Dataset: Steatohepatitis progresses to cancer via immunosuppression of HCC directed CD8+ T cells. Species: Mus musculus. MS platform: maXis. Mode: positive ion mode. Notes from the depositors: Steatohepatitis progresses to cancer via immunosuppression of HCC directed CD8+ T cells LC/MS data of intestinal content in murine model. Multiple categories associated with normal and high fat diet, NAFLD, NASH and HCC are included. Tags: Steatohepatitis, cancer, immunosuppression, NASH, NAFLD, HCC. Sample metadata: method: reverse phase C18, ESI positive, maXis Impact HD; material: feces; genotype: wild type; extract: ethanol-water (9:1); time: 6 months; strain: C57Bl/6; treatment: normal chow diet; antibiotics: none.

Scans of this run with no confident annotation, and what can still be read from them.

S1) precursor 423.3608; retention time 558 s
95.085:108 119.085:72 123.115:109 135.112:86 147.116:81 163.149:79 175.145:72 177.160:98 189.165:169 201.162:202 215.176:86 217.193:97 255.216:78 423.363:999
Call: The ion is C30H47O+.

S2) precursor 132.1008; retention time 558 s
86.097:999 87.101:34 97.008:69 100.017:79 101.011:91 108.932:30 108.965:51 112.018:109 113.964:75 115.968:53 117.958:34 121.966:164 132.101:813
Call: C6H14NO2+; most likely C6H13NO2 as [M+H]+. No structure assigned. Likely class: Carboxylic acids and derivatives. A better scan would help confirm this.
Candidates for C6H13NO2 [M+H]+, with the chance of each: Leucine, CC(C)CC(N)C(=O)O, p=0.44; Isoleucine, CCC(C)C(N)C(=O)O, p=0.07; other, p=0.49
Peak formulas, by exact mass: 132.101 precursor; 86.097 C5H12N+ loss of CH2O2

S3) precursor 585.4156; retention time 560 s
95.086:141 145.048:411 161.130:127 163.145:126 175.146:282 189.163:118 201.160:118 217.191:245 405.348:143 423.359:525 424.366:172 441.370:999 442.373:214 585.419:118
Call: Best ion formula, uncertain: C36H57O6+.
Peak formulas, by exact mass: 441.370 C30H49O2+ loss of C6H8O4; 424.366 C30H48O+•; 423.359 C30H47O+ loss of C6H10O5; 405.348 C30H45+ loss of C6H12O6; 189.163 C14H21+; 145.048 C6H9O4+; 95.086 C7H11+

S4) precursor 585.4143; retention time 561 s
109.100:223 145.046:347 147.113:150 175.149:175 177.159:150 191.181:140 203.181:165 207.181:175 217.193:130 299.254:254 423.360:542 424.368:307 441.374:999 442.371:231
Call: Best ion formula, uncertain: C36H57O6+. A better scan would help confirm this.

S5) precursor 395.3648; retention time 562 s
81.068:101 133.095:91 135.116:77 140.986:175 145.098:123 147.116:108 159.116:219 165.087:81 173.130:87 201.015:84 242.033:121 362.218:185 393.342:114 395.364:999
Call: Best ion formula, uncertain: C29H47+. The call may need more than this one scan.

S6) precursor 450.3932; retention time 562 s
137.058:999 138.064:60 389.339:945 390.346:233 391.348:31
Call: Formula candidates: C28H52NO3+ (score 0.57, explains 78%). Top candidate: [M+H]+ of C28H51NO3. If C28H52NO3+: assigned ions: 389.339 C26H45O2+, 137.058 C8H9O2+. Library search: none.

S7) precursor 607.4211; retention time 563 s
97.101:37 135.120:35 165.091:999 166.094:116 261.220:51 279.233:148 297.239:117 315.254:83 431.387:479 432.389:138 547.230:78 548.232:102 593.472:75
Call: C35H59O8+; most likely C35H58O8 as [M+H]+. No structure assigned. Likely class: Prenol lipids.
Peak formulas, by exact mass: 431.387 C29H51O2+ loss of C6H8O6; 297.239 C18H33O3+; 261.220 C18H29O+; 165.091 C10H13O2+

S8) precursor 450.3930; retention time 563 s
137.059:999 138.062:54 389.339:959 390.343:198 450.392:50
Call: Formula candidates: C28H52NO3+ (score 0.68, explains 71%). Top candidate: [M+H]+ of C28H51NO3. If C28H52NO3+: fragment formulas: 389.339 C26H45O2+, 137.059 C8H9O2+. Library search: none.

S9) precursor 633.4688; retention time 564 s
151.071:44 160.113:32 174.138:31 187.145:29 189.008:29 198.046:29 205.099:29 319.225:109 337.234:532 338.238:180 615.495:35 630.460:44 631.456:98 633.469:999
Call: Best ion formula, uncertain: C36H66NaO7+. A better scan would help confirm this.
Peak formulas, by exact mass: 633.469 precursor; 319.225 C20H31O3+; 151.071 C7H12NaO2+

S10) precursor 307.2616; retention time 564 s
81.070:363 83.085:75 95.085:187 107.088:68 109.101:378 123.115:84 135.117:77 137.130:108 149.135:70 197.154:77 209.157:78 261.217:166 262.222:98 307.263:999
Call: The ion is C20H35O2+.

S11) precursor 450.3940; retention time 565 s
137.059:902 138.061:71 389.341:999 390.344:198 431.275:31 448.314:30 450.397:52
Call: Formula candidates: C28H52NO3+ (score 0.67, explains 56%). Top candidate: [M+H]+ of C28H51NO3. If C28H52NO3+: main product ions: 389.341 C26H45O2+, 137.059 C8H9O2+. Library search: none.

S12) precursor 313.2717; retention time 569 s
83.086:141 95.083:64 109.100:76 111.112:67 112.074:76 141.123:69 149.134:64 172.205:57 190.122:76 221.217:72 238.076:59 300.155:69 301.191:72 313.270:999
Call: Best ion formula, uncertain: C19H37O3+.

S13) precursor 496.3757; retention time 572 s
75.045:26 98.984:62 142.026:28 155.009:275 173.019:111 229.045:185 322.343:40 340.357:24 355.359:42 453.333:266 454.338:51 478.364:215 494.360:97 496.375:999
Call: Tentatively the lipid LPE O-20:0 (C25H54NO6P, [M+H]+).
Peak formulas, by exact mass: 496.375 precursor; 478.364 C25H53NO5P+ loss of H2O; 453.333 C23H50O6P+ loss of C2H5N; 340.357 C22H46NO+ loss of C3H9O5P; 322.343 C22H44N+ loss of C3H11O6P; 173.019 C3H10O6P+; 155.009 C3H8O5P+; 142.026 C2H9NO4P+; 98.984 H4O4P+; 75.045 C3H7O2+

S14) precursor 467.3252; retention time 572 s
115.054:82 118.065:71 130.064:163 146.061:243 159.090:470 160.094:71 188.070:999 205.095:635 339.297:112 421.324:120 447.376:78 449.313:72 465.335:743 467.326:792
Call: Tentatively the lipid FA 18:2 amide of tryptophan (C29H42N2O3, [M+H]+).
Peak formulas, by exact mass: 467.326 precursor; 449.313 C29H41N2O2+ loss of H2O; 205.095 C11H13N2O2+; 188.070 C11H10NO2+; 159.090 C10H11N2+; 130.064 C9H8N+; 118.065 C8H8N+; 115.054 C9H7+

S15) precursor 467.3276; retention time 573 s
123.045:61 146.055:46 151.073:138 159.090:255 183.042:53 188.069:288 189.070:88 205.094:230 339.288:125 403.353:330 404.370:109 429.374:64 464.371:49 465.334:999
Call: The ion is C29H43N2O3+. A better scan would help confirm this.
